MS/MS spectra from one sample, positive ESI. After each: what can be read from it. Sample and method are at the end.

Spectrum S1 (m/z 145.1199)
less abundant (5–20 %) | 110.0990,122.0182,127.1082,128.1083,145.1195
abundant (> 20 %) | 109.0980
Losses from the precursor: H2O to 127.1082, 2 H2O to 109.0980. Observed at 132 s.

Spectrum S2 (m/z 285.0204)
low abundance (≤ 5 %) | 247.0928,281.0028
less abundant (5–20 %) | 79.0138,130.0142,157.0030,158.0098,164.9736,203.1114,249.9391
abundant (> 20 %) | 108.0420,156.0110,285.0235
Tentative formulas, best first: C7H13N2O6S2+ (score 0.10, explains 77%). Observed at 134 s.

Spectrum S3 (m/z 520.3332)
less abundant (5–20 %) | 89.0569,133.0841,134.0793,161.0608,177.1133,205.0496 [C11H9O4+],208.0614 [C10H10NO4+],219.0098,247.0492,309.1886,325.0782,327.0121,341.0429,371.2318,377.0227,502.5959,504.3081,508.2558,514.5663,518.2349
abundant (> 20 %) | 503.3047 [C22H47O12+ (NH3 lost)],520.3353 [C22H50NO12+ (precursor)]
Ion formula probably C22H50NO12+. Estimated probability 0.75. Observed at 135 s.

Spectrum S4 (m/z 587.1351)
less abundant (5–20 %) | 103.0365,160.0790,177.0634,264.0023,295.0550,299.0017,313.0622,351.2604,357.0318 [C10H13O14+],383.0197,397.0835,399.0291 [C17H12NaO10+],405.0965,415.1128,429.1351,433.1067 [C19H22NaO10+],437.0626,459.0681,467.1034,584.6355
abundant (> 20 %) | 584.1341,587.1367 [C26H28NaO14+ (precursor)]
Ion formula probably C26H28NaO14+. This scan alone may not settle the call. Estimated probability 0.78. Observed at 135 s.

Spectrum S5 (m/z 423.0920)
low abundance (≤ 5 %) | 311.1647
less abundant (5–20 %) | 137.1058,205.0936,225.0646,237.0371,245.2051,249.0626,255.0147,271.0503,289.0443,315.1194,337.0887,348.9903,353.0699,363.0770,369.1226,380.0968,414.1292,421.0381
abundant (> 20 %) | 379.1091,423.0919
Ion formula probably C17H20NaO11+. This scan alone may not settle the call. Observed at 147 s.

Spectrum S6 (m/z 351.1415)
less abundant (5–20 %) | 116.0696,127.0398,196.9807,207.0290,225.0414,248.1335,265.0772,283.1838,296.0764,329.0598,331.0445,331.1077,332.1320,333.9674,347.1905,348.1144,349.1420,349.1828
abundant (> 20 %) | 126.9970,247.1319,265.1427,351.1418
Losses from the precursor: C3H2O3 to 265.1427. Low-mass fragments fit 116.0696 C5H10NO2+. Observed at 157 s.

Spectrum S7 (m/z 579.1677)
low abundance (≤ 5 %) | 177.0504,309.1630,351.1486,353.1185,417.1190,435.1096,577.1620
less abundant (5–20 %) | 272.0617,434.1173
abundant (> 20 %) | 271.0596 [C15H11O5+],433.1138 [C21H21O10+],579.1719 [C27H31O14+ (precursor)]
[M+H]+ of C27H30O14; a weak lead is Isorhoifolin, CC1OC(OCC2OC(Oc3cc(O)c4c(=O)cc(-c5ccc(O)cc5)oc4c3)C(O)C(O)C2O)C(O)C(O)C1O or something close to it. Estimated probability 0.68. Observed at 158 s.
Ranked candidates for C27H30O14 [M+H]+: Isorhoifolin, CC1OC(OCC2OC(Oc3cc(O)c4c(=O)cc(-c5ccc(O)cc5)oc4c3)C(O)C(O)C2O)C(O)C(O)C1O 68%; something else 32%

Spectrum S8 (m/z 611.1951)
low abundance (≤ 5 %) | 258.0542,413.1312 [C15H25O13+],466.1380,611.1929 [C28H35O15+ (precursor)]
less abundant (5–20 %) | 85.0240,129.0507,147.0635 [C6H11O4+],153.0158,177.0521,281.0654 [C13H13O7+],286.0464,302.0731,304.0887,345.0958 [C18H17O7+],431.1369 [C15H27O14+],449.1414 [C22H25O10+],464.1250,465.1396 [C22H25O11+]
abundant (> 20 %) | 301.0693 [C16H13O6+],303.0854 [C16H15O6+],463.1233 [C22H23O11+],609.1811
Likely Hesperidin, COc1ccc(C2CC(=O)c3c(O)cc(OC4OC(COC5OC(C)C(O)C(O)C5O)C(O)C(O)C4O)cc3O2)cc1O or a close isomer (C28H34O15, [M+H]+). Estimated probability 0.82. Observed at 164 s.
Ranked candidates for C28H34O15 [M+H]+: Hesperidin, COc1ccc(C2CC(=O)c3c(O)cc(OC4OC(COC5OC(C)C(O)C(O)C5O)C(O)C(O)C4O)cc3O2)cc1O 35%; Neohesperidin, COc1ccc(C2CC(=O)c3c(O)cc(OC4OC(CO)C(O)C(O)C4OC4OC(C)C(O)C(O)C4O)cc3O2)cc1O 4%; Clematin, COc1cc(C2CC(=O)c3c(O)cc(OC4OC(COC5OC(C)C(O)C(O)C5O)C(O)C(O)C4O)cc3O2)ccc1O 4%; COc1ccc(C=CC(=O)c2c(O)cc(OC3OC(CO)C(O)C(O)C3OC3OC(C)C(O)C(O)C3O)cc2O)cc1O 4%; something else 53%

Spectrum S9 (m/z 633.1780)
low abundance (≤ 5 %) | 129.0508 [C4H10NaO3+],151.0757 [C9H11O2+],301.0627,305.0917,326.0126,331.0662 [C13H15O10+],341.0309,342.0388,344.0106,393.0316 [C13H13O14+],631.6778
less abundant (5–20 %) | 153.0157 [C5H6NaO4+],304.0918,359.0510,377.0606 [C19H14NaO7+],395.0636,630.6706,631.1713
abundant (> 20 %) | 303.0868 [C16H15O6+],476.1145,630.1691,633.1804 [C28H34NaO15+ (precursor)]
Likely COc1cc(C2CC(=O)c3c(O)cc(OC4OC(CO)C(O)C(O)C4OC4OC(C)C(O)C(O)C4O)cc3O2)ccc1O or a close isomer (C28H34O15, [M+Na]+). Estimated probability 0.78. Observed at 165 s.
Ranked candidates for C28H34O15 [M+Na]+: Hesperidin, COc1ccc(C2CC(=O)c3c(O)cc(OC4OC(COC5OC(C)C(O)C(O)C5O)C(O)C(O)C4O)cc3O2)cc1O 30%; Neohesperidin, COc1ccc(C2CC(=O)c3c(O)cc(OC4OC(CO)C(O)C(O)C4OC4OC(C)C(O)C(O)C4O)cc3O2)cc1O 9%; Clematin, COc1cc(C2CC(=O)c3c(O)cc(OC4OC(COC5OC(C)C(O)C(O)C5O)C(O)C(O)C4O)cc3O2)ccc1O 7%; COc1cc(C2CC(=O)c3c(O)cc(OC4OC(CO)C(O)C(O)C4OC4OC(C)C(O)C(O)C4O)cc3O2)ccc1O 5%; COc1ccc(C=CC(=O)c2c(O)cc(OC3OC(CO)C(O)C(O)C3OC3OC(C)C(O)C(O)C3O)cc2O)cc1O 4%; something else 45%

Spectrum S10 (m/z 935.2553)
less abundant (5–20 %) | 153.0168 [C7H5O4+],177.0533 [C10H9O3+],200.9946,301.0693 [C16H13O6+],341.0339 [C10H13O13+],359.0468,395.0630,449.1475,476.1080,611.2052,612.2092,630.6756,631.1772,632.1741,649.1455 [C22H33O22+],668.1625,685.1652
abundant (> 20 %) | 303.0848 [C16H15O6+],304.0869,377.0529 [C10H17O15+],630.1678,667.1522
Ion formula probably C39H51O26+. This scan alone may not settle the call. Estimated probability 0.78. Observed at 165 s.
Ranked candidates for C39H50O26 [M+H]+: CC1OC(OC2C(O)C(CO)OC(OCC3OC(Oc4c(-c5ccc(O)c(O)c5)oc5cc(O)cc(O)c5c4=O)C(O)C(O)C3O)C2O)C(O)C(OC2OC(CO)C(O)C(O)C2O)C1O 5%; Quercetin 3-sophorotrioside 7-rhamnoside, CC1OC(Oc2cc(O)c3c(=O)c(OC4OC(CO)C(O)C(O)C4OC4OC(CO)C(O)C(O)C4OC4OC(CO)C(O)C(O)C4O)c(-c4ccc(O)c(O)c4)oc3c2)C(O)C(O)C1O 4%; CC1OC(OCC2OC(OC3C(OC4C(Oc5c(-c6ccc(O)c(O)c6)oc6cc(O)cc(O)c6c5=O)OC(CO)C(O)C4O)OC(CO)C(O)C3O)C(O)C(O)C2O)C(O)C(O)C1O 3%; CC1OC(OCC2OC(Oc3c(-c4ccc(O)c(O)c4)oc4cc(O)cc(O)c4c3=O)C(OC3OC(CO)C(O)C(O)C3OC3OC(CO)C(O)C(O)C3O)C(O)C2O)C(O)C(O)C1O 3%; CC1OC(OCC2OC(Oc3c(-c4ccc(O)c(O)c4)oc4cc(OC5OC(CO)C(O)C(O)C5OC5OC(CO)C(O)C(O)C5O)cc(O)c4c3=O)C(O)C(O)C2O)C(O)C(O)C1O 3%; something else 82%

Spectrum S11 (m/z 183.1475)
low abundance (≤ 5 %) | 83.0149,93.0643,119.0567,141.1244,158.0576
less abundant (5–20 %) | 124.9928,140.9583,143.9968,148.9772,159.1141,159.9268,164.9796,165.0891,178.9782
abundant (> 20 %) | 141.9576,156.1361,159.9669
Composition C10H19N2O+; not identified further. This scan alone may not settle the call. Some main peaks are unassigned, so the spectrum may be mixed. Observed at 175 s.

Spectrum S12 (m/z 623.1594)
low abundance (≤ 5 %) | 85.0257,175.0340,179.0630,245.0431,271.0859,274.0434,283.1869,289.0959,309.2680,319.0643,385.1035,430.2010,441.2103
less abundant (5–20 %) | 109.0237,127.0365,145.0463,207.0638 [C11H11O4+],302.0321,318.0707,369.1157 [C17H21O9+],623.1558 [C28H31O16+ (precursor)]
abundant (> 20 %) | 317.0640 [C16H13O7+]
[M+H]+ of C28H30O16; a weak lead is COc1cc(-c2oc3cc(O)cc(O)c3c(=O)c2OC2OC(COC(=O)CC(C)(O)CC(=O)O)C(O)C(O)C2O)ccc1O or something close to it. Estimated probability 0.53. Observed at 178 s.
Ranked candidates for C28H30O16 [M+H]+: COc1cc(-c2oc3cc(O)cc(O)c3c(=O)c2OC2OC(COC(=O)CC(C)(O)CC(=O)O)C(O)C(O)C2O)ccc1O 53%; something else 47%

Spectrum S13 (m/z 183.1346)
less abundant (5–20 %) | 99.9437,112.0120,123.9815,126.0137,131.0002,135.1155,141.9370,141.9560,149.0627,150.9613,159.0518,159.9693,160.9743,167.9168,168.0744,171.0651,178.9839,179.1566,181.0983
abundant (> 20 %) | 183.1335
Composition C9H20NaO2+; not identified further. Another ion of the same compound would help confirm this. Observed at 197 s.

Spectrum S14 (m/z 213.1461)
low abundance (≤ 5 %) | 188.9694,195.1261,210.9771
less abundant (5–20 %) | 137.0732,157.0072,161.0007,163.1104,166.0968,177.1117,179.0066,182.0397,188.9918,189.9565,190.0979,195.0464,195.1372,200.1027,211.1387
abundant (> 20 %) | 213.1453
Composition C10H22NaO3+; not identified further. Another ion of the same compound would help confirm this. Observed at 229 s.

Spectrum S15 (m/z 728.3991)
less abundant (5–20 %) | 136.0718 [C3H10N3O3+],157.0927,185.0870,193.1333 [C11H17N2O+],224.0990 [C5H14N5O5+],242.1120,280.1253 [C8H18N5O6+],282.1475,339.1763,377.1783,405.1764,475.2467,502.2238,503.2340 [C26H35N2O8+],587.3187,615.3210,631.3289 [C32H47N4O9+ (C4H7N3 lost)],700.3718,700.4080,713.3281
abundant (> 20 %) | 474.2357,728.4019 [C36H54N7O9+ (precursor)]
Ion formula probably C36H54N7O9+. Estimated probability 0.58. Observed at 233 s.
Ranked candidates for C36H53N7O9 [M+H]+: CC(C)CC1NC(=O)C(Cc2ccc(O)cc2)NC(=O)CNC(=O)C(CO)NC(=O)C2CCCN2C(=O)C2CCCN2C(=O)C(CC(C)C)NC1=O 20%; Citrusin III, CC(C)CC1NC(=O)C2CCCN2C(=O)C(CO)NC(=O)CNC(=O)C(Cc2ccc(O)cc2)NC(=O)C2CCCN2C(=O)C(CC(C)C)NC1=O 11%; something else 69%

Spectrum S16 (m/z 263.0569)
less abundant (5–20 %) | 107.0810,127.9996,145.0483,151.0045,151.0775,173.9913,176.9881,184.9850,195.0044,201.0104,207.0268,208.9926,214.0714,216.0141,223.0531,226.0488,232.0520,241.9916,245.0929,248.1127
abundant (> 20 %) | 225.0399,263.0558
Reads as siloxane background ion. This scan alone may not settle the call. Estimated probability 0.93. Observed at 285 s.

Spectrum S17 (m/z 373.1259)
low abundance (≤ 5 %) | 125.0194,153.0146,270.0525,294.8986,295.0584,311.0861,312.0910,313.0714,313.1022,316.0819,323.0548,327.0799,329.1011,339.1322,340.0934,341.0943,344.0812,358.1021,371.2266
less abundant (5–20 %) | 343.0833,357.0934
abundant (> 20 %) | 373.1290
C20H21O7+; most likely C20H20O7 as [M+H]+. No structure assigned. Observed at 289 s.

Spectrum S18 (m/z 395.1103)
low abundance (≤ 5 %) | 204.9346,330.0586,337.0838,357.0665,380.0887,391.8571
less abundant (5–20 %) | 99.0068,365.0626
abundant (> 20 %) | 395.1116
C20H20NaO7+; most likely C20H20O7 as [M+Na]+. No structure assigned. Observed at 291 s.

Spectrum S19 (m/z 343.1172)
low abundance (≤ 5 %) | 153.0028,153.0162 [C7H5O4+],154.9375,181.0144,186.0641,235.9746,242.0545,256.0778,284.0704,285.0378,285.0719,299.1084,305.0219,306.1100,312.0655,314.0764,315.0703,318.0312,328.0926,330.0735
abundant (> 20 %) | 313.0700 [C17H13O6+ (C2H6 lost)],343.1178 [C19H19O6+ (precursor)]
C19H19O6+; most likely C19H18O6 as [M+H]+. No structure assigned. This scan alone may not settle the call. Estimated probability 0.89. Observed at 293 s.
Ranked candidates for C19H18O6 [M+H]+: 6-Demethoxytangeretin, COc1ccc(-c2cc(=O)c3c(OC)cc(OC)c(OC)c3o2)cc1 27%; Scutellarein tetramethyl ether, COc1ccc(-c2cc(=O)c3c(OC)c(OC)c(OC)cc3o2)cc1 3%; something else 70%

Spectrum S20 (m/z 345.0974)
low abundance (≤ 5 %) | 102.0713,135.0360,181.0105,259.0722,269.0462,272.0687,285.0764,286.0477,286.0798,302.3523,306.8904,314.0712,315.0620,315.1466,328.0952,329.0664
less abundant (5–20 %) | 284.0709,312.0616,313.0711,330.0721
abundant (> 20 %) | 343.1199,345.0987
Composition C18H17O7+; not identified further. Observed at 294 s.

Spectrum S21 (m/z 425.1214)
low abundance (≤ 5 %) | 218.9825,234.8403,239.0031,315.1745,342.1014,355.1499,375.9178,383.9337,390.1093,392.0096,396.0858,403.1386,409.0933,411.1099,414.7903,415.0390,417.0770,420.9546,422.6618
less abundant (5–20 %) | 410.0978
abundant (> 20 %) | 395.0737 [C19H16NaO8+ (C2H6 lost)],425.1227 [C21H22NaO8+ (precursor)]
C21H22NaO8+; most likely C21H22O8 as [M+Na]+. No structure assigned. This scan alone may not settle the call. Estimated probability 0.80. Observed at 316 s.

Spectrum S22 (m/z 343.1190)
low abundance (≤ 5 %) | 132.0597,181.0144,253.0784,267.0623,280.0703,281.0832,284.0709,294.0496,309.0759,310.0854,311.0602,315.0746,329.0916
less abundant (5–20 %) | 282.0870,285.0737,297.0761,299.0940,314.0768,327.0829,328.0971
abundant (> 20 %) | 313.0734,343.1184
Composition C19H19O6+; not identified further. This scan alone may not settle the call. Observed at 316 s.

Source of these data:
Organism: Citrus sinensis
MS platform: maXis 4G
Extract: ethanol (100%)
Material: leaf
Dataset: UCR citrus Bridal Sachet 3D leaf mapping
Keywords: citrus, orange, HLB, greening, leaf
